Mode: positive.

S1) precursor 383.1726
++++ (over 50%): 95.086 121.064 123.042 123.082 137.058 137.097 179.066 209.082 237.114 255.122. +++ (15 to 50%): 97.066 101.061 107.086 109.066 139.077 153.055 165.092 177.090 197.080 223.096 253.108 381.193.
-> Ion formula probably C19H27O8+. The call may need more than this one scan. It comes off at 424 s.
Peak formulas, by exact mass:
253.108: C13H17O5+
223.096: C12H15O4+
165.092: C10H13O2+
153.055: C8H9O3+
109.066: C7H9O+
107.086: C8H11+
101.061: C5H9O2+
97.066: C6H9O+
95.086: C7H11+

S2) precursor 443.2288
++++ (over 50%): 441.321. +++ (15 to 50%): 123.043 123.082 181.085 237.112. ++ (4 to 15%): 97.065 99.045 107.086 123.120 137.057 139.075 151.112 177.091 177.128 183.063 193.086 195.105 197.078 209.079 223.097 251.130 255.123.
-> Low-mass fragments fit 99.045 C5H7O2+. It comes off at 426 s.

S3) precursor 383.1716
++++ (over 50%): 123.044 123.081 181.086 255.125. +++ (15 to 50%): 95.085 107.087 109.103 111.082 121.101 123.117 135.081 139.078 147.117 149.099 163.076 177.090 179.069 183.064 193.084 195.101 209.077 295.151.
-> Ion formula probably C19H27O8+. A better scan would help confirm this. It comes off at 427 s.
Peak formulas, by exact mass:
163.076: C10H11O2+
147.117: C11H15+
135.081: C9H11O+
123.117: C9H15+
111.082: C7H11O+
109.103: C8H13+
107.087: C8H11+
95.085: C7H11+

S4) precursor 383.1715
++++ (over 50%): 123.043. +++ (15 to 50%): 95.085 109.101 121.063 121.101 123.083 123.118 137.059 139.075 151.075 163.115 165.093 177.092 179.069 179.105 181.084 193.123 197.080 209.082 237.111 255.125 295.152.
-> Ion formula probably C19H27O8+. A better scan would help confirm this. It comes off at 429 s.
Peak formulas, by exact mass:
193.123: C12H17O2+
165.093: C10H13O2+
151.075: C9H11O2+
139.075: C8H11O2+
123.118: C9H15+
109.101: C8H13+
95.085: C7H11+

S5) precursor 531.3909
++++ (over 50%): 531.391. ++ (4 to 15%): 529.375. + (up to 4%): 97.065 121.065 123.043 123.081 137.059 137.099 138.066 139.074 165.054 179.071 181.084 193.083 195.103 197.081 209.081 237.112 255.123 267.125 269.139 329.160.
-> Candidate ion formulas, none certain: C29H55O8+ (score 0.46, explains 88%). It comes off at 432 s.

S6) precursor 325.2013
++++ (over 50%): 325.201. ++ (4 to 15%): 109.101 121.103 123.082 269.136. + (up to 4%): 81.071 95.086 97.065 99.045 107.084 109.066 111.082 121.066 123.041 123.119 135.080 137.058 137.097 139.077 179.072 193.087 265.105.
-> Neutral losses: C4H8 to 269.136. Candidate ion formulas, none certain: C18H29O5+ (score 0.60, explains 79%). Under C18H29O5+: main product ions: 269.136 C14H21O5+, 139.077 C8H11O2+, 135.080 C9H11O+, 109.101 C8H13+, 109.066 C7H9O+, 107.084 C8H11+, 99.045 C5H7O2+, 97.065 C6H9O+, 95.086 C7H11+, 81.071 C6H9+. It comes off at 444 s.

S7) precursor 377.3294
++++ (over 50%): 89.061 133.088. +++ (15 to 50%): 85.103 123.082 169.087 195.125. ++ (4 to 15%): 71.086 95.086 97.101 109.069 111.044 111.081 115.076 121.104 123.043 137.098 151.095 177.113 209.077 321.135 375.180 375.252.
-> Low-mass fragments fit 97.101 C7H13+, 95.086 C7H11+, 89.061 C4H9O2+, 71.086 C5H11+. It comes off at 451 s.

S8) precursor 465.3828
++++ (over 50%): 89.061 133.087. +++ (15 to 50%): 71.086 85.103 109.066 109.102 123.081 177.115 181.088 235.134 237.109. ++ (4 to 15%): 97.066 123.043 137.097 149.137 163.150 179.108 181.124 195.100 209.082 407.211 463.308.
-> Low-mass fragments fit 109.102 C8H13+, 109.066 C7H9O+, 97.066 C6H9O+, 89.061 C4H9O2+, 85.103 C6H13+, 71.086 C5H11+. It comes off at 451 s.

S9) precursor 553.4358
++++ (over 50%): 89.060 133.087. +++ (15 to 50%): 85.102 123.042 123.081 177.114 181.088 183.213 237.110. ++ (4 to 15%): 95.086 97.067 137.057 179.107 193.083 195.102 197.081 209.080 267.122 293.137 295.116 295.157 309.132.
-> Low-mass fragments fit 89.060 C4H9O2+, 85.102 C6H13+. It comes off at 453 s.

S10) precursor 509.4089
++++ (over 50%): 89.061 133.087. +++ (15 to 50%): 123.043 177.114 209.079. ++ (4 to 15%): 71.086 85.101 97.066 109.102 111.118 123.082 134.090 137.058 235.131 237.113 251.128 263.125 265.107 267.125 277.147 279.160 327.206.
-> Low-mass fragments fit 111.118 C8H15+, 109.102 C8H13+, 89.061 C4H9O2+, 85.101 C6H13+, 71.086 C5H11+. It comes off at 454 s.

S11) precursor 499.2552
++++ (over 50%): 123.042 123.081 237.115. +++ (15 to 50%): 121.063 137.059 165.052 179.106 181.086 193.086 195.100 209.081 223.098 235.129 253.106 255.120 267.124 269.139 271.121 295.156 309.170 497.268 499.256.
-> Ion formula probably C23H40NaO10+. It comes off at 464 s.
Peak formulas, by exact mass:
499.256: C23H40NaO10+ (precursor)
271.121: C13H19O6+
269.139: C14H21O5+
223.098: C12H15O4+
165.052: C7H10NaO3+

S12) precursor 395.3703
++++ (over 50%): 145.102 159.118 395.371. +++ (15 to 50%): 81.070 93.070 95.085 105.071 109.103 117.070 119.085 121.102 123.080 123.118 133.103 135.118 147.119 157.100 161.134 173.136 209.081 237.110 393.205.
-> Ion formula probably C29H47+. Class: Steroids and steroid derivatives. A better scan would help confirm this. It comes off at 465 s.
Structure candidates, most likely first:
Ikshusterol, CCC(CCC(C)C1CCC2C3C(O)C=C4CC(O)CCC4(C)C3CCC12C)C(C)C as [M+H-2H2O]+: 0.15
Stigmast-4-ene-3,6-diol, CCC(CCC(C)C1CCC2C3CC(O)C4=CC(O)CCC4(C)C3CCC12C)C(C)C as [M+H-2H2O]+: 0.04
CCC(CCC(C)C1CCC2C3C=CC4=CC=CCC4(C)C3CCC12C)C(C)C as [M+H]+: 0.03
none of these: 0.78
Peak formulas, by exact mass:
395.371: C29H47+ (precursor)
161.134: C12H17+
159.118: C12H15+
157.100: C12H13+
145.102: C11H13+
135.118: C10H15+
133.103: C10H13+
123.118: C9H15+
119.085: C9H11+
117.070: C9H9+
109.103: C8H13+
105.071: C8H9+
95.085: C7H11+
93.070: C7H9+
81.070: C6H9+

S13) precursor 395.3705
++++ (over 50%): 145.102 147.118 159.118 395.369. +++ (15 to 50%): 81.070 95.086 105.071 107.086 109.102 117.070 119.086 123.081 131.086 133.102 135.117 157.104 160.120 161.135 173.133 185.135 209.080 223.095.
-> Ion formula probably C29H47+. Class: Steroids and steroid derivatives. It comes off at 470 s.
Structure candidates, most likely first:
Ikshusterol, CCC(CCC(C)C1CCC2C3C(O)C=C4CC(O)CCC4(C)C3CCC12C)C(C)C as [M+H-2H2O]+: 0.19
Stigmast-4-ene-3,6-diol, CCC(CCC(C)C1CCC2C3CC(O)C4=CC(O)CCC4(C)C3CCC12C)C(C)C as [M+H-2H2O]+: 0.04
CCC(CCC(C)C1CCC2C3C=CC4=CC=CCC4(C)C3CCC12C)C(C)C as [M+H]+: 0.04
none of these: 0.73
Peak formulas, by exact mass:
395.369: C29H47+ (precursor)
173.133: C13H17+
159.118: C12H15+
147.118: C11H15+
145.102: C11H13+
135.117: C10H15+
133.102: C10H13+
131.086: C10H11+
119.086: C9H11+
117.070: C9H9+
109.102: C8H13+
107.086: C8H11+
105.071: C8H9+
95.086: C7H11+
81.070: C6H9+

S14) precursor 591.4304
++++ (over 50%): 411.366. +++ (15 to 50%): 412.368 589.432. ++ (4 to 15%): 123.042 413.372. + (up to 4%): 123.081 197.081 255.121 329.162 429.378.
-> C35H59O7+; most likely C35H58O7 as [M+H]+. No structure assigned. A better scan would help confirm this. It comes off at 476 s.
Structure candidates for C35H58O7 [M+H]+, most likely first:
CCC(CCC(C)C1CCC2C3C(=O)C=C4CC(OC5OC(CO)C(O)C(O)C5O)CCC4(C)C3CCC12C)C(C)C: 0.43
none of these: 0.57
Peak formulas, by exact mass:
411.366: C29H47O+

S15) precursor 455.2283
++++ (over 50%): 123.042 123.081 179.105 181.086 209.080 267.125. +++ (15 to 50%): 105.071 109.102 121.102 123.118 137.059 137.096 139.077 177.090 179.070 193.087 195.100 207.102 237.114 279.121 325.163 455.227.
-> C21H36NaO9+; most likely C21H36O9 as [M+Na]+. No structure assigned. A better scan would help confirm this. It comes off at 478 s.
Peak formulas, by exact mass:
455.227: C21H36NaO9+ (precursor)
279.121: C13H20NaO5+
207.102: C12H15O3+
139.077: C8H11O2+
123.118: C9H15+
109.102: C8H13+
105.071: C8H9+

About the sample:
Acquired on: maXis
Method: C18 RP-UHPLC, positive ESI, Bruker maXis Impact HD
Run type: blank
Project: feeding study
Accession: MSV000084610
